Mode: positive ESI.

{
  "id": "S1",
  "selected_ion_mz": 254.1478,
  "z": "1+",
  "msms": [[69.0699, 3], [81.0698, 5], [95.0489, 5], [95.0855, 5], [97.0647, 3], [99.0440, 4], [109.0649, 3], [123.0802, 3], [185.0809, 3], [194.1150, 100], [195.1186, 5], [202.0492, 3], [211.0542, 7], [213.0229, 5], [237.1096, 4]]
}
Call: Small ions: 95.0855 C7H11+, 81.0698 C6H9+. RT = 1.2 min

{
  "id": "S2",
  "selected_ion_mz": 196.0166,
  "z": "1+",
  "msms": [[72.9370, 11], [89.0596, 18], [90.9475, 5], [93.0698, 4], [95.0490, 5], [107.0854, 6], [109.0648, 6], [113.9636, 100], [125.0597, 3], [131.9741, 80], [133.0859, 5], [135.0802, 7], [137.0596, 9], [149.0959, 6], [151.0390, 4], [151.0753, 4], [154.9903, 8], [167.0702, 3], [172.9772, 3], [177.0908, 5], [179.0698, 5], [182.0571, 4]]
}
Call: Probably not a sample metabolite as such: iron adduct ion, FeC6H10N3O+. Confidence 0.73. RT = 1.1 min

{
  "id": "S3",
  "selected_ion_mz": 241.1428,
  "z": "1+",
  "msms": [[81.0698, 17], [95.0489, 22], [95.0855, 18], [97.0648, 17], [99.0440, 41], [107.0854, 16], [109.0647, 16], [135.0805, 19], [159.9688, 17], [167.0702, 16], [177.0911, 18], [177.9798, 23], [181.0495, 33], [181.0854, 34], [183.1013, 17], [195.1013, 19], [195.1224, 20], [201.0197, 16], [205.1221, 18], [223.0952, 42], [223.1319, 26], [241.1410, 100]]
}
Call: Losses from the precursor: H2O to 223.1319, 2 H2O to 205.1221, C2H6O to 195.1013, C6H10O4 to 95.0855. Small ions: 135.0805 C9H11O+, 109.0647 C7H9O+, 107.0854 C8H11+, 99.0440 C5H7O2+, 97.0648 C6H9O+, 95.0855 C7H11+, 95.0489 C6H7O+, 81.0698 C6H9+. RT = 1.2 min

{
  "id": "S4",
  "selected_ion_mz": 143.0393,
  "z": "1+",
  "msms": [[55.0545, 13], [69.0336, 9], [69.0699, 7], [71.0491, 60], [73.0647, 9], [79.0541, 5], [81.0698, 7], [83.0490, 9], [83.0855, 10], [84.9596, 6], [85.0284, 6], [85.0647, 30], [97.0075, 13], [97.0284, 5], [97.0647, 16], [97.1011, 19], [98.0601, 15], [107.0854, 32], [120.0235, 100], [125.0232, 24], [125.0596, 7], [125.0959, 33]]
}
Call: Small ions: 98.0601 C5H8NO+, 97.0647 C6H9O+, 83.0490 C5H7O+, 81.0698 C6H9+, 79.0541 C6H7+, 71.0491 C4H7O+, 69.0699 C5H9+, 69.0336 C4H5O+. RT = 1.2 min

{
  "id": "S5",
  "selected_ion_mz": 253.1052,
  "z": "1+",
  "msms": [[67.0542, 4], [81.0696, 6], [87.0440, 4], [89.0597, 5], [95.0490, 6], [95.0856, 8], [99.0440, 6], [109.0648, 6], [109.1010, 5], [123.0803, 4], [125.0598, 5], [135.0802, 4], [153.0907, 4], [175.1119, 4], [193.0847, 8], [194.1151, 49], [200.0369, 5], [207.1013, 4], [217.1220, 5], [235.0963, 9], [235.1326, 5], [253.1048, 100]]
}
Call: Tentative composition C11H18NaO5+. A better scan would help confirm this. RT = 1.2 min

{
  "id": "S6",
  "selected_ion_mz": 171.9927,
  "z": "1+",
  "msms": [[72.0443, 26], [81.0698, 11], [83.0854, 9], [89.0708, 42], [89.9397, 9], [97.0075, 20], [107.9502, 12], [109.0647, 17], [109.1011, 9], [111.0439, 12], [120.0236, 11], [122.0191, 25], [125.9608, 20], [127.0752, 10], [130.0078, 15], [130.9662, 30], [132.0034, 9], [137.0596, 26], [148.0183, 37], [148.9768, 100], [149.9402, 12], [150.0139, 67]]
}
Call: Probably not a sample metabolite as such: iron adduct ion, FeC4H8N2O2+. A better scan would help confirm this. Confidence 0.92. RT = 1.2 min

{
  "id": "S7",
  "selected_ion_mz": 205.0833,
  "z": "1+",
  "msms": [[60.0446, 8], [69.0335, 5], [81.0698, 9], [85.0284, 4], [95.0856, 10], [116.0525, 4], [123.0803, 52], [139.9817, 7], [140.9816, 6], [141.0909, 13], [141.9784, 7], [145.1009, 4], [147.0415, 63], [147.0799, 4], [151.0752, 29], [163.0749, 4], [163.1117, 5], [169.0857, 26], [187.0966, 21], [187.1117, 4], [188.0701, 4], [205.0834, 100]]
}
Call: Tentative composition C10H14NaO3+. Confidence 0.59. RT = 1.1 min.
Peak assignments: 205.0834 = C10H14NaO3+ precursor; 169.0857 = C9H13O3+; 163.0749 = C10H11O2+; 151.0752 = C9H11O2+; 147.0799 = C10H11O+; 147.0415 = C7H8NaO2+; 141.0909 = C8H13O2+; 123.0803 = C8H11O+; 95.0856 = C7H11+; 85.0284 = C4H5O2+; 81.0698 = C6H9+; 69.0335 = C4H5O+

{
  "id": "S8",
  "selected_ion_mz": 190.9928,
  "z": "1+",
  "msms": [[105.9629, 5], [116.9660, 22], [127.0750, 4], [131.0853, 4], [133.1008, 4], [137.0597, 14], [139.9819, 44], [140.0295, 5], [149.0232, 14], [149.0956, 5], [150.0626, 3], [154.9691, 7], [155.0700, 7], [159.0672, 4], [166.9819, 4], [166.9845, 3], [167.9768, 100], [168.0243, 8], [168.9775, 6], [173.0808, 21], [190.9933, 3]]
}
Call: Reads as inorganic or metal-containing ion. A better scan would help confirm this. Confidence 0.78. RT = 1.2 min

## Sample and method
Source given for the study: built environment
Instrument: Q Exactive
Surface location: garbage_can
Material: plastic surface swab
Extract: 50% ethanol
Method: C18 positive ESI Q Exactive Plus
Setting: teaching building
Study: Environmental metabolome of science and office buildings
